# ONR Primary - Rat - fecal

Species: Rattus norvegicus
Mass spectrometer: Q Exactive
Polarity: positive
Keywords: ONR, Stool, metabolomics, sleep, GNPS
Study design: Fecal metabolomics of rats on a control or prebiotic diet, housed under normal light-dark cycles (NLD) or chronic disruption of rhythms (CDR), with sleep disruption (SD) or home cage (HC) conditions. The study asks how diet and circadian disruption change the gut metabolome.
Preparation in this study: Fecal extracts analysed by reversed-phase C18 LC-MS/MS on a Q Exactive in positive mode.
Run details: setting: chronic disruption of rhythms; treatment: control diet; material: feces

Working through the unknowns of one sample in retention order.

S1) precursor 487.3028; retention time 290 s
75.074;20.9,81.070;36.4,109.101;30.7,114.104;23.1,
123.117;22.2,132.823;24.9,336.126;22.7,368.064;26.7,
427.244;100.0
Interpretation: Tentative formulas, best first: C22H48O9P+ (61% of fragment height). Fragments with one fitting formula: 123.117 C9H15+, 109.101 C8H13+, 81.070 C6H9+.

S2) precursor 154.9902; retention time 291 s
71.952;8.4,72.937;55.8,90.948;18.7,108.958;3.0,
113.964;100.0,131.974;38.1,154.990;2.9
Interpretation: Likely inorganic or metal-containing ion.

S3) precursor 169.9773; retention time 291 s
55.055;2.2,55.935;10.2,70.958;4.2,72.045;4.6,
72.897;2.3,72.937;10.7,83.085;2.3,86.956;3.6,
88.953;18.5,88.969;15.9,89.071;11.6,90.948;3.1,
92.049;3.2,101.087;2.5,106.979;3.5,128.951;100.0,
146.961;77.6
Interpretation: Likely inorganic or metal-containing ion.

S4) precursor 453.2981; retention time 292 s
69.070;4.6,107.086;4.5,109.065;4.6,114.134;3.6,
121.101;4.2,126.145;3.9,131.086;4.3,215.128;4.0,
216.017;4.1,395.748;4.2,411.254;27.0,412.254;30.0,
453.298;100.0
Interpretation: Tentative composition C27H42NaO4+. A better scan would help confirm this.

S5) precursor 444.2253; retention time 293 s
107.086;3.2,130.065;17.7 "C9H8N+",148.073;34.9 "C7H11NNaO+",190.084;4.2 "C9H13NNaO2+",
202.084;92.8 "C10H13NNaO2+",203.087;5.9,315.167;41.7 "C16H24N2NaO3+",316.171;3.4,
319.141;4.8 "C18H20N2NaO2+",327.168;18.8 "C17H24N2NaO3+",444.226;100.0 "precursor"
Interpretation: Tentative composition C25H31N3NaO3+. Class: Indoles and derivatives.

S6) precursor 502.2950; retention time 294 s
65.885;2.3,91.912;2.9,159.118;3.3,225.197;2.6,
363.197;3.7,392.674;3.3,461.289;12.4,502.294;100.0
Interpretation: Ion formula C27H45NNaO4S+; adduct and structure open. Another ion of the same compound would help confirm this.

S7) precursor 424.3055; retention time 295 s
53.042;2.6,81.070;18.1 "C6H9+",90.977;7.8,95.086;5.4 "C7H11+",
105.070;5.9 "C8H9+",107.086;6.1 "C8H11+",109.101;7.4 "C8H13+",119.086;7.5 "C9H11+",
121.101;6.6 "C9H13+",133.102;6.0 "C10H13+",145.101;4.3 "C11H13+",147.116;4.0,
157.101;6.4 "C12H13+",159.118;16.1 "C12H15+",162.988;3.7,175.110;4.7,
192.123;4.1 "C8H18NO4+",209.132;4.0 "C16H17+",211.150;4.6,229.159;4.1 "C16H21O+",
239.118;6.3,239.180;3.7,243.173;4.6,281.129;15.5,
299.138;53.3,305.828;3.6,335.237;21.9 "C24H31O+ loss of H11NO4",353.247;60.5 "C24H33O2+ loss of H9NO3",
354.251;5.3,371.258;100.0 "C24H35O3+ loss of 2 H2O + NH3",372.263;14.8,389.268;65.4 "C24H37O4+ loss of H2O + NH3"
Interpretation: [M+NH4]+ of C24H38O5; probably CC(CCC(=O)O)C1CCC2C3C(=O)C(O)C4CC(O)CCC4(C)C3CCC12C or a near isomer.
Possible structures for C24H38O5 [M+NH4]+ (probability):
CC(CCC(=O)O)C1CCC2C3C(=O)C(O)C4CC(O)CCC4(C)C3CCC12C: 0.10
none of these: 0.90

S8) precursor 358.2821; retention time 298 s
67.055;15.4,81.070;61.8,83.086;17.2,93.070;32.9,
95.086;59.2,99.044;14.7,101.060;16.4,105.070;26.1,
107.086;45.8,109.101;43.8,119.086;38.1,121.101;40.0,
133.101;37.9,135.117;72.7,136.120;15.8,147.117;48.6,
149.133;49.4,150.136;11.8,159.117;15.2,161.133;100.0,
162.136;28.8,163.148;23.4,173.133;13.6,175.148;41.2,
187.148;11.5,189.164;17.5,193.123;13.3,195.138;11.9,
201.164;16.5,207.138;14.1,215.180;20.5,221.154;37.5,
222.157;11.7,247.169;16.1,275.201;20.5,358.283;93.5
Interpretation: Fragments with one fitting formula: 163.148 C12H19+, 161.133 C12H17+, 149.133 C11H17+, 147.117 C11H15+, 135.117 C10H15+, 133.101 C10H13+, 121.101 C9H13+, 119.086 C9H11+, 109.101 C8H13+, 107.086 C8H11+, 105.070 C8H9+, 101.060 C5H9O2+, 99.044 C5H7O2+, 95.086 C7H11+, 93.070 C7H9+, 83.086 C6H11+, 81.070 C6H9+, 67.055 C5H7+.

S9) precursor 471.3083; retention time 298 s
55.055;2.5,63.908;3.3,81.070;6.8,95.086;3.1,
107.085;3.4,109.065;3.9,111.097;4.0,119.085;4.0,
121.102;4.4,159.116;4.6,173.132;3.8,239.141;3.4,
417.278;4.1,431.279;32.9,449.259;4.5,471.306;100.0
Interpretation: Tentative formulas, best first: C22H48O8P+ (70% of fragment height); C29H43O5+ (64% of fragment height). Losses from the precursor: 3 H2O to 417.278. Fragments with one fitting formula: 173.132 C13H17+, 121.102 C9H13+, 109.065 C7H9O+, 107.085 C8H11+, 95.086 C7H11+, 81.070 C6H9+, 55.055 C4H7+.

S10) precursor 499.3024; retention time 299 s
140.011;1.6,215.165;1.7 "C12H23O3+",255.182;1.6,272.985;1.7,
421.952;1.9,481.294;24.5 "C28H42NaO5+ loss of H2O",499.301;100.0 "precursor"
Interpretation: Tentative composition C28H44NaO6+.
Possible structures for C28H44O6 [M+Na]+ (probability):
CC(C)C(C)C1OC1C(C)(O)C1CCC2(O)C3=CC(=O)C4CC(O)C(O)CC4(C)C3CCC12C: 0.20
CC(C)C(C)(O)C1OC1C(C)(O)C1CCC2(O)C3=CC(=O)C4CC(O)CCC4(C)C3CCC12C: 0.04
none of these: 0.76

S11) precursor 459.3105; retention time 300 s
67.055;9.4 "C5H7+",69.070;11.3 "C5H9+",75.027;9.3,81.070;25.6 "C6H9+",
93.070;21.6 "C7H9+",95.086;46.6 "C7H11+",97.101;43.6 "C7H13+",105.070;22.6 "C8H9+",
107.086;42.5 "C8H11+",109.101;41.2 "C8H13+",119.086;17.7 "C9H11+",121.102;40.0 "C9H13+",
125.096;14.8 "C8H13O+",133.101;16.9 "C10H13+",135.117;14.1 "C10H15+",145.101;16.5 "C11H13+",
147.117;19.4 "C11H15+",149.096;14.2 "C10H13O+",149.133;10.9 "C11H17+",157.102;43.4 "C12H13+",
159.117;24.0 "C12H15+",171.118;15.5 "C13H15+",173.097;13.8 "C12H13O+",173.131;12.0,
197.132;16.9 "C15H17+",213.164;11.1 "C16H21+",229.158;16.9 "C16H21O+",253.196;15.7 "C19H25+",
270.032;10.4,297.184;24.3 "C20H25O2+",395.295;38.2 "C27H39O2+ loss of CH2O2 + H2O",405.277;22.1,
413.305;41.8 "C27H41O3+ loss of CH2O2",423.289;53.1 "C28H39O3+ loss of 2 H2O",441.297;100.0,459.312;56.1 "precursor"
Interpretation: Ion formula C28H43O5+; adduct and structure open.

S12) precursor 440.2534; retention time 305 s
69.071;2.5,81.070;4.6 "C6H9+",93.070;3.4,95.085;4.3 "C7H11+",
107.086;2.7,109.101;3.9,121.101;4.2 "C9H13+",122.097;4.5 "C8H12N+",
129.898;2.1,135.117;2.5,136.112;23.0 "C9H14N+",145.101;3.5,
149.096;10.2 "C10H13O+",152.071;14.1 "C8H10NO2+",159.118;3.0,161.133;2.9,
165.092;2.5,194.081;15.0 "C10H12NO3+",215.180;2.6,227.155;2.6,
258.851;2.2,269.165;9.4 "C17H21N2O+",287.175;52.3 "C17H23N2O2+",288.178;4.0,
304.050;2.3,315.170;100.0 "C18H23N2O3+",316.175;10.8,340.281;2.7,
382.740;2.3
Interpretation: Tentative composition C25H34N3O4+. The call may need more than this one scan.

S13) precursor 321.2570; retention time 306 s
69.070;2.4 "C5H9+",81.070;5.9 "C6H9+",93.070;3.0 "C7H9+",95.086;5.6 "C7H11+",
105.070;6.4 "C8H9+",107.086;3.5 "C8H11+",109.101;3.2 "C8H13+",119.086;3.3 "C9H11+",
121.101;3.1 "C9H13+",123.117;2.0 "C9H15+",131.086;3.4 "C10H11+",133.101;2.7 "C10H13+",
135.117;3.0 "C10H15+",143.085;2.1 "C11H11+",145.101;5.7 "C11H13+",147.117;3.0 "C11H15+",
149.133;3.9 "C11H17+",155.086;2.0 "C12H11+",157.101;3.2 "C12H13+",159.117;11.0 "C12H15+",
161.133;3.2 "C12H17+",171.117;3.2 "C13H15+",173.133;6.2 "C13H17+",185.133;3.2 "C14H17+",
197.132;3.1 "C15H17+",199.148;4.1 "C15H19+",203.180;2.0 "C15H23+",211.148;10.7 "C16H19+",
213.164;3.5 "C16H21+",225.164;5.9 "C17H21+ loss of C7H12",227.179;2.5 "C17H23+ loss of C7H10",239.179;3.9 "C18H23+ loss of C6H10",
251.179;3.4 "C19H23+ loss of C5H10",265.195;8.4 "C20H25+ loss of C4H8",279.211;4.9 "C21H27+ loss of C3H6",321.258;100.0 "precursor"
Interpretation: Tentative composition C24H33+. A better scan would help confirm this.
Possible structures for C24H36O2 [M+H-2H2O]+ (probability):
CC12CCC(O)CC1=CC(O)C1C2CCC2(C)C(C3=CCCC3)CCC12: 0.26
CC#CC(C)(O)C1CCC2C3CC=C4CC(O)CCC4(C)C3CCC21C: 0.05
CC12CCC(C3=CCCC3)CC1=CC(O)C1C2CCC2(C)C(O)CCC12: 0.05
C=CCC1(O)CC2C3CC=C4CC(O)CCC4(C)C3CCC2(C)C1=CC: 0.03
none of these: 0.61

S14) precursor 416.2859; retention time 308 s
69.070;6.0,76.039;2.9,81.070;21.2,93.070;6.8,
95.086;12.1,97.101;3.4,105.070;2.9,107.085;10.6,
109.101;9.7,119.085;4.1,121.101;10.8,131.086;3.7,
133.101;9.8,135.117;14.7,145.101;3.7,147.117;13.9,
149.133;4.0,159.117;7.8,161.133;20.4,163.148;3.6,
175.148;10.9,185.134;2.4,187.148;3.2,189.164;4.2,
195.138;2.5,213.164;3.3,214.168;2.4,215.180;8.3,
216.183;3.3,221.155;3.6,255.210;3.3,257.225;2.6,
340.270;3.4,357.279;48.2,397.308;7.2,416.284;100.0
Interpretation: [M+Na]+ of C24H40O4; probably ChenoDeoxyCholic acid, CC(CCC(=O)O)C1CCC2C3C(O)CC4CC(O)CCC4(C)C3CCC12C or a near isomer. Class: Steroids and steroid derivatives. The selected precursor is its M+1 isotope peak.

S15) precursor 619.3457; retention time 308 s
148.073;24.0 "C7H11NNaO+",184.073;3.2,202.084;93.4 "C10H13NNaO2+",203.087;5.0,
315.167;100.0,316.171;8.9,327.168;19.0,619.345;2.1 "precursor"
Interpretation: Likely Stercobilinogen, CCC1C(=O)NC(Cc2[nH]c(Cc3[nH]c(CC4NC(=O)C(C)C4CC)c(C)c3CCC(=O)O)c(CCC(=O)O)c2C)C1C (C33H48N4O6, [M+Na]+).
Possible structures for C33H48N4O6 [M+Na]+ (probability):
Stercobilinogen, CCC1C(=O)NC(Cc2[nH]c(Cc3[nH]c(CC4NC(=O)C(C)C4CC)c(C)c3CCC(=O)O)c(CCC(=O)O)c2C)C1C: 0.77
none of these: 0.23

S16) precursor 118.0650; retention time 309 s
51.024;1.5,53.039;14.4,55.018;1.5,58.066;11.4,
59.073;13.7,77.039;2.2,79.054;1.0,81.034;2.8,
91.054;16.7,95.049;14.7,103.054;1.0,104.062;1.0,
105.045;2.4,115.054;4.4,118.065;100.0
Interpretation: Ion formula C8H8N+; adduct and structure open.
